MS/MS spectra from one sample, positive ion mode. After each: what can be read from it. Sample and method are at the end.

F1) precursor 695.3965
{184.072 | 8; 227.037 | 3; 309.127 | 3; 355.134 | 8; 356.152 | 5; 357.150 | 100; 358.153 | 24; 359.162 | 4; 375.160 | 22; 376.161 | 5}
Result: Tentative formulas, best first: C37H59O12+ (score 0.10, explains 98%). Observed at 420 s.

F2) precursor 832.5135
{104.110 | 5; 184.074 | 100; 203.179 | 6 C15H23+; 269.228 | 6 C20H29+; 361.281 | 8; 647.510 | 19; 648.512 | 9; 649.515 | 6; 653.487 | 6; 830.544 | 11}
Result: Tentatively the lipid PS 40:8 (C46H74NO10P, [M+H]+). Observed at 466 s.

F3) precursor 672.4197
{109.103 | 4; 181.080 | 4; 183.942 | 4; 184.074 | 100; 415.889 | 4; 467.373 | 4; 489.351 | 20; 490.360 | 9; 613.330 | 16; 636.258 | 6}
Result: Tentative composition C33H64NNaO9P+. Observed at 471 s.

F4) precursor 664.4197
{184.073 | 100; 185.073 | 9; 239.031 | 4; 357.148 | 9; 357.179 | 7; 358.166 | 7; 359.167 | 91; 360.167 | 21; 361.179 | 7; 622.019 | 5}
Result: Tentative formulas, best first: C33H63NO10P+ (score 0.15, explains 96%). Observed at 493 s.

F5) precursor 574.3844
{86.095 | 9 C5H12N+; 104.106 | 58 C5H14NO+; 105.107 | 7; 146.981 | 42 C2H5NaO4P+; 176.989 | 12; 369.332 | 30; 375.175 | 8; 471.291 | 8; 515.307 | 100 C25H49NaO7P+; 516.311 | 39}
Result: Probably PC O-20:0, C28H58NO7P, as [M+Na]+. This ion alone may not settle the call. Observed at 494 s.

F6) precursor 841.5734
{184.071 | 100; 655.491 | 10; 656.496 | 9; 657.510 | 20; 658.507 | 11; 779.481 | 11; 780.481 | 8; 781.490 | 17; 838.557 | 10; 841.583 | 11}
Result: Tentative composition C45H82N2O10P+. Observed at 498 s.

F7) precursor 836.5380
{184.073 | 100; 653.477 | 28; 654.482 | 11; 655.483 | 11; 657.512 | 9; 777.465 | 23 C43H70O10P+; 778.471 | 9; 779.486 | 16 C43H72O10P+; 781.489 | 11; 836.541 | 16 C46H79NO10P+ precursor}
Result: Probably PS 40:6, C46H78NO10P, as [M+H]+. This scan alone may not settle the call. Observed at 500 s.

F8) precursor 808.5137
{86.095 | 5 C5H12N+; 95.085 | 4 C7H11+; 184.072 | 100; 185.077 | 20; 203.176 | 5; 337.277 | 16; 350.260 | 5; 351.275 | 5 C18H39O6+; 623.505 | 17; 624.497 | 13}
Result: Likely formula C44H74NO10P ([M+H]+, ion C44H75NO10P+). Likely class: Glycerophospholipids. Observed at 502 s.

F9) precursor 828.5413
{146.984 | 7 C4H4O4P+; 184.039 | 6; 184.073 | 100; 185.078 | 15; 208.000 | 16 C5H7NO6P+; 337.274 | 4 C21H37O3+; 361.279 | 5; 646.456 | 4; 647.524 | 10 C40H71O6+; 828.544 | 4 C44H79NO11P+ precursor}
Result: Likely formula C44H78NO11P ([M+H]+, ion C44H79NO11P+). Likely class: Glycerophospholipids. Observed at 510 s.
Possible structures for C44H78NO11P [M+H]+ (probability): CCCCCC=CCC1C(=CC2OC2CCCC(=O)OC(COC(=O)CCCCCCCCCCCCCCC)COP(=O)([O-])OCC[N+](C)(C)C)C(=O)CC1O 41%; CCCCCCC=CCCCCCCCC(=O)OCC(COP(=O)([O-])OCC[N+](C)(C)C)OC(=O)CCCC=CCC1C(=O)CC(O)C1C=CC(O)CCCCC 3%; other 56%

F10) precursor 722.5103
{184.072 | 100; 185.076 | 10; 186.950 | 6; 296.752 | 6; 350.918 | 6; 351.213 | 6; 367.937 | 6; 539.384 | 16 C31H56O5P+; 540.371 | 7; 663.358 | 13}
Result: Tentative composition C41H73NO7P+. Observed at 520 s.

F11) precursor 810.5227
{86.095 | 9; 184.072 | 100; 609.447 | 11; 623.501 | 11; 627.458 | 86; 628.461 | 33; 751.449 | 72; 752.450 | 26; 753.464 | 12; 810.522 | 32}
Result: Losses from the precursor: C3H9N to 751.449. Fragments with one fitting formula: 86.095 C5H12N+. Observed at 522 s.

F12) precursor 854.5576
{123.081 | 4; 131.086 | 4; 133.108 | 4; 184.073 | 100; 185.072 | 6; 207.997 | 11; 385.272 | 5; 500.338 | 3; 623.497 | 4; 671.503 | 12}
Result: Tentative composition C46H81NO11P+. Observed at 532 s.

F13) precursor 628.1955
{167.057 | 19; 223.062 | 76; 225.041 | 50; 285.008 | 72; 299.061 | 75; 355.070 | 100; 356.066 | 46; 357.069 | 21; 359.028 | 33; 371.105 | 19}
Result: Likely siloxane background ion. Observed at 551 s.

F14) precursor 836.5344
{184.072 | 100; 185.075 | 6; 362.269 | 5 C22H36NO3+; 363.285 | 5; 389.309 | 5; 649.498 | 14; 650.508 | 9; 657.503 | 9; 834.480 | 6; 834.514 | 8}
Result: Probably PS 40:6, C46H78NO10P, as [M+H]+. This scan alone may not settle the call. Observed at 552 s.

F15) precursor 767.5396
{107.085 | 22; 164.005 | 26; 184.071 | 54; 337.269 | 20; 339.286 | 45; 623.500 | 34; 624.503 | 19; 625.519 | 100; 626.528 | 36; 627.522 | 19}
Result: Tentative composition C43H77NO8P+. Likely class: Glycerophospholipids. What was isolated is the M+1 isotope of that ion. Observed at 572 s.

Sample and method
Organism or sample type: Mus musculus
Instrument: maXis
Treatment: vehicle gavage
Method: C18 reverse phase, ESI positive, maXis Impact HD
Material: blood
Extract: methanol-water (7:3)
Health: healthy
Background: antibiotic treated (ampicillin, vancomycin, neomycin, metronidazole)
Dataset: Antibiotic Mice All Tissue
